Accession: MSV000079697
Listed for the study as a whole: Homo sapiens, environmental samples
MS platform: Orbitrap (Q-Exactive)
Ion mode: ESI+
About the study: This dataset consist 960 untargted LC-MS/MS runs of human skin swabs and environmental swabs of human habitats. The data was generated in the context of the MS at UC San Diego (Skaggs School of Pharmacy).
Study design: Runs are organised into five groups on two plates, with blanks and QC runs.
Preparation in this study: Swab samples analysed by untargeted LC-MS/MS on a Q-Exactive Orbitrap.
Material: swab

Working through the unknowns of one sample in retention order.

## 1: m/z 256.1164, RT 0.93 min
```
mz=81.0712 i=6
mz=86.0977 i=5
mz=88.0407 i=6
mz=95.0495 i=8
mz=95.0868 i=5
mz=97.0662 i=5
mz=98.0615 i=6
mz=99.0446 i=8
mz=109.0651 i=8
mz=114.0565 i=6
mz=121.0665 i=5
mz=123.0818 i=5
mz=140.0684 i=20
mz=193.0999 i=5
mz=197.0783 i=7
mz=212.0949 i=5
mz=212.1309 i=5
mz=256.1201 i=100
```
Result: By mass alone: 109.0651 C7H9O+, 99.0446 C5H7O2+, 95.0495 C6H7O+.

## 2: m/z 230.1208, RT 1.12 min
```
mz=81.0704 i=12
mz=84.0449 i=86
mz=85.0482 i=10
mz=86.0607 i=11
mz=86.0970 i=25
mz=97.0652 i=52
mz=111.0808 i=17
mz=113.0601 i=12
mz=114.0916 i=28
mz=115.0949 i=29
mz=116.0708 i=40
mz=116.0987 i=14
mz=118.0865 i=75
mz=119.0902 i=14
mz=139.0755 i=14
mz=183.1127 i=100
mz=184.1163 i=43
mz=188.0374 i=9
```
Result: [M+H]+ of C10H16N2O4; a weak lead is Pyroglutamylvaline, CC(C)C(NC(=O)C1CCC(=O)N1)C(=O)O or something close to it. The selected precursor is its M+1 isotope peak. Estimated probability 0.63.

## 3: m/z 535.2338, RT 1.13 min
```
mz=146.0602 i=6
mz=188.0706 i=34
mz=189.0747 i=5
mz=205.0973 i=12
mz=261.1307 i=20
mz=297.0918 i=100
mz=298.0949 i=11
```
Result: Not annotated.

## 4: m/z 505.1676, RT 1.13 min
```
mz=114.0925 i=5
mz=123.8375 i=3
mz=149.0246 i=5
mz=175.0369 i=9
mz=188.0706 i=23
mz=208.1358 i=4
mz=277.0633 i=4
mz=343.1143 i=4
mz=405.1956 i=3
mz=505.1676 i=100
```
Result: Tentative composition C23H30NaO11+. Another ion of the same compound would help confirm this.

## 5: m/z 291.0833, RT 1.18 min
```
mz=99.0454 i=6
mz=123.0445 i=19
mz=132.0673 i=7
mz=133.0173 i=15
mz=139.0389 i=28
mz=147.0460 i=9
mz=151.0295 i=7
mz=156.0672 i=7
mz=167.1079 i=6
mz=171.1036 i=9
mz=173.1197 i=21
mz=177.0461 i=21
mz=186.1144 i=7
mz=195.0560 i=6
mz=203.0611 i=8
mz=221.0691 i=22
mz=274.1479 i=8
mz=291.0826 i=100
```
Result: By mass alone: 139.0389 C7H7O3+, 123.0445 C7H7O2+.

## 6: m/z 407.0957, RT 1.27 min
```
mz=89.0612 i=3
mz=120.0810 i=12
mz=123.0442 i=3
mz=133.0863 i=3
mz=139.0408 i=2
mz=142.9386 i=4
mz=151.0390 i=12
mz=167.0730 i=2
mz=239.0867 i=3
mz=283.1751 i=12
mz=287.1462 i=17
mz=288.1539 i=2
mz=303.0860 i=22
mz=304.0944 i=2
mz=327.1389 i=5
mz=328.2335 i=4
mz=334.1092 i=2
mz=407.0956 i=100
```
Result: Mass differences fit SO3 to 327.1389. By mass alone: 123.0442 C7H7O2+, 120.0810 C8H10N+.

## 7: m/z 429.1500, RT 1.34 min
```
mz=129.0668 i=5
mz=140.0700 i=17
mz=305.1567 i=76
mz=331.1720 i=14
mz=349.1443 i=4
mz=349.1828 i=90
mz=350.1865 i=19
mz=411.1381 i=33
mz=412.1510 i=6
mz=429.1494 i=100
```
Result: Ion C14H31NaO11P+, likely [M+Na]+ of C14H31O11P; structure open. Estimated probability 0.88.
Peak assignments: 429.1494 = precursor; 411.1381 = C14H29NaO10P+ (loss of H2O); 349.1828 = C14H30NaO8+ (loss of HPO3); 331.1720 = C14H28NaO7+ (loss of H3PO4); 305.1567 = C12H26NaO7+
Chance of each structure for C14H31O11P [M+Na]+: O=P(O)(O)OCCOCCOCCOCCOCCOCCOCCO (in silico) 0.23; other 0.77

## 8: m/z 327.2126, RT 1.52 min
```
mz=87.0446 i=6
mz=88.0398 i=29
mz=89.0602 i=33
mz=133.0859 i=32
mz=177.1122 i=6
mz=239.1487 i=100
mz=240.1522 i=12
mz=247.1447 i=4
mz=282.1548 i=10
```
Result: Ion C13H31N2O7+, likely [M+NH4]+ of C13H27NO7; structure open. Estimated probability 0.80.
Peak assignments: 282.1548 = C11H24NO7+ (loss of C2H7N); 239.1487 = C10H23O6+ (loss of C3H8N2O); 177.1122 = C8H17O4+; 89.0602 = C4H9O2+; 88.0398 = C3H6NO2+; 87.0446 = C4H7O2+

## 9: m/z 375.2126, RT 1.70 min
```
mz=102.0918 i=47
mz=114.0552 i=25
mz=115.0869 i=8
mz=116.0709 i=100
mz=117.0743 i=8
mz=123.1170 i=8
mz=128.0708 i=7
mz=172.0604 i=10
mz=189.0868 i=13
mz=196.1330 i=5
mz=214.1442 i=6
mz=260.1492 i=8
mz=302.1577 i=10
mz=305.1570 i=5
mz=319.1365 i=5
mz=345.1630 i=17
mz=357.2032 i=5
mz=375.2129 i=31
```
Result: Ion C17H31N2O7+, likely [M+H]+ of C17H30N2O7; structure open. Estimated probability 0.78.
Peak assignments: 375.2129 = precursor; 357.2032 = C17H29N2O6+ (loss of H2O); 260.1492 = C12H22NO5+; 214.1442 = C11H20NO3+; 196.1330 = C11H18NO2+; 189.0868 = C7H13N2O4+; 172.0604 = C7H10NO4+; 128.0708 = C6H10NO2+; 123.1170 = C9H15+; 116.0709 = C5H10NO2+; 115.0869 = C5H11N2O+; 114.0552 = C5H8NO2+; 102.0918 = C5H12NO+
Chance of each structure for C17H30N2O7 [M+H]+: trospectomycin, CCCCC1CC(=O)C2(O)OC3C(NC)C(O)C(NC)C(O)C3OC2O1 0.23; other 0.77

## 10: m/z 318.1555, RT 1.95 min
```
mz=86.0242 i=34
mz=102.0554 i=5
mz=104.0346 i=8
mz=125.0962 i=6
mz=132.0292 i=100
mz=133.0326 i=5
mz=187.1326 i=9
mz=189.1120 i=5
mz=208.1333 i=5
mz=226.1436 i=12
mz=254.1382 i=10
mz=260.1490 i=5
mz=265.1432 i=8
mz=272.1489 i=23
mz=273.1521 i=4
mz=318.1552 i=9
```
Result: Tentative composition C14H24NO7+. The call may need more than this one scan. Estimated probability 0.74.
Peak assignments: 318.1552 = precursor; 272.1489 = C13H22NO5+ (loss of CH2O2); 260.1490 = C12H22NO5+ (loss of C2H2O2); 254.1382 = C13H20NO4+ (loss of CH2O2 + H2O); 226.1436 = C12H20NO3+ (loss of C2H4O4); 208.1333 = C12H18NO2+; 189.1120 = C9H17O4+; 187.1326 = C10H19O3+; 132.0292 = C4H6NO4+; 125.0962 = C8H13O+; 104.0346 = C3H6NO3+; 102.0554 = C4H8NO2+; 86.0242 = C3H4NO2+

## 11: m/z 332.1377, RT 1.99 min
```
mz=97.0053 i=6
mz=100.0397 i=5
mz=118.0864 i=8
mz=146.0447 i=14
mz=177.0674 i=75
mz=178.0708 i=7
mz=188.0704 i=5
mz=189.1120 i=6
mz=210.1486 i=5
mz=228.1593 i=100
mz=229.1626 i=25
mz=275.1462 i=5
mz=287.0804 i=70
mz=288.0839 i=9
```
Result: Mass differences fit C2H7N to 287.0804. By mass alone: 118.0864 C5H12NO2+, 100.0397 C4H6NO2+.

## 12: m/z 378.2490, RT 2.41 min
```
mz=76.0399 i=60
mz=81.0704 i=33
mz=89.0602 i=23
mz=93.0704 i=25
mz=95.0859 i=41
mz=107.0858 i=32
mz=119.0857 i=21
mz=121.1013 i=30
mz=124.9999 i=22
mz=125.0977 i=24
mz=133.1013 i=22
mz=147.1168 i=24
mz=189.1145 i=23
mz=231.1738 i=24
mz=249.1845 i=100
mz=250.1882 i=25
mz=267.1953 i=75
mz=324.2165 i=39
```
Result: Ion C18H36NO7+, likely [M+H]+ of C18H35NO7; structure open. Class: Carboxylic acids and derivatives. Estimated probability 0.85.
Peak assignments: 324.2165 = C18H30NO4+ (loss of 3 H2O); 267.1953 = C16H27O3+; 249.1845 = C16H25O2+; 231.1738 = C16H23O+; 189.1145 = C12H15NO+•; 147.1168 = C11H15+; 121.1013 = C9H13+; 119.0857 = C9H11+; 107.0858 = C8H11+; 95.0859 = C7H11+; 93.0704 = C7H9+; 89.0602 = C4H9O2+; 81.0704 = C6H9+; 76.0399 = C2H6NO2+

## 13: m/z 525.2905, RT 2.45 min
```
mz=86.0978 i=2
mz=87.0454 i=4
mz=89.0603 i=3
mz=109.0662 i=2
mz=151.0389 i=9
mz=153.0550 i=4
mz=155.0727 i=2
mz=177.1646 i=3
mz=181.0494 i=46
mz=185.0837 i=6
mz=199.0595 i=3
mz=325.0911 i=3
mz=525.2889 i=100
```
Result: [M+Na]+ of C22H46O12; best candidate, uncertain: undecaethylene glycol, OCCOCCOCCOCCOCCOCCOCCOCCOCCOCCOCCO. Another ion of the same compound would help confirm this. Estimated probability 0.66.
Peak assignments: 525.2889 = precursor; 199.0595 = C9H11O5+; 181.0494 = C9H9O4+; 177.1646 = C13H21+; 153.0550 = C8H9O3+; 151.0389 = C8H7O3+; 89.0603 = C4H9O2+

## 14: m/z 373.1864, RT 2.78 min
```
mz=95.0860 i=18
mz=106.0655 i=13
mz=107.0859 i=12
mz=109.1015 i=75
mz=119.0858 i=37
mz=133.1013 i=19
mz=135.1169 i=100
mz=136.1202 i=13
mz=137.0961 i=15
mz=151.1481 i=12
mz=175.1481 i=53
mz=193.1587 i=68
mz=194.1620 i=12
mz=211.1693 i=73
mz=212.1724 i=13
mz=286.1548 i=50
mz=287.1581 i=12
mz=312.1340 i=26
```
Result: By mass alone: 151.1481 C11H19+, 137.0961 C9H13O+, 135.1169 C10H15+, 119.0858 C9H11+, 109.1015 C8H13+, 107.0859 C8H11+, 106.0655 C7H8N+, 95.0860 C7H11+. Tentative formulas, best first: C19H25N4O4+ (score 0.41, explains 87%).

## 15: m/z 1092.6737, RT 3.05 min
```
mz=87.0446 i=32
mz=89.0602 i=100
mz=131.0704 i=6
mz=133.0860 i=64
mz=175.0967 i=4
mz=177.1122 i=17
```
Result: Likely OCCOCCOCCOCCOCCOCCOCCOCCOCCOCCOCCOCCOCCOCCOCCOCCOCCOCCOCCOCCOCCOCCOCCOCCO (C48H98O25, [M+NH4]+). Estimated probability 0.71.
Peak assignments: 177.1122 = C8H17O4+ (*CCOCCOCCOCCO); 175.0967 = C8H15O4+; 131.0704 = C6H11O3+; 89.0602 = C4H9O2+ (*CCOCCO); 87.0446 = C4H7O2+
Chance of each structure for C48H98O25 [M+NH4]+: OCCOCCOCCOCCOCCOCCOCCOCCOCCOCCOCCOCCOCCOCCOCCOCCOCCOCCOCCOCCOCCOCCOCCOCCO 0.71; other 0.29
